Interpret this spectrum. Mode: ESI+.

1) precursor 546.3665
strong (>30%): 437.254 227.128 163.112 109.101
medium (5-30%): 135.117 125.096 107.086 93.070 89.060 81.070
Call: C28H52NO9+; most likely C28H48O9 as [M+NH4]+. No structure assigned. This scan alone may not settle the call. Confidence 0.83. RT = 361 s.
Chance of each structure for C28H48O9 [M+NH4]+: CC(C)(C)CC(C)(C)c1ccc(OCCOCCOCCOCCOCCOCCOCC(=O)O)cc1 (in silico) 0.18 | CCCCCCCCc1ccc(OCCOCCOCCOCCOCCOCCOCC(=O)O)cc1 0.05 | not listed 0.77
Peak formulas, by exact mass: m/z 81.070 C6H9+ | m/z 89.060 C4H9O2+ | m/z 93.070 C7H9+ | m/z 107.086 C8H11+ | m/z 109.101 C8H13+ | m/z 135.117 C10H15+ | m/z 163.112 C11H15O+ | m/z 227.128 C12H19O4+

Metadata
Study organism: Homo sapiens
Mass spectrometer: Q Exactive
Study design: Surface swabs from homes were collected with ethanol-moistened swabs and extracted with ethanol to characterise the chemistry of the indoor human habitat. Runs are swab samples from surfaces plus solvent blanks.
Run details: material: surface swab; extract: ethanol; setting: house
Dataset: Homechem LCMS data
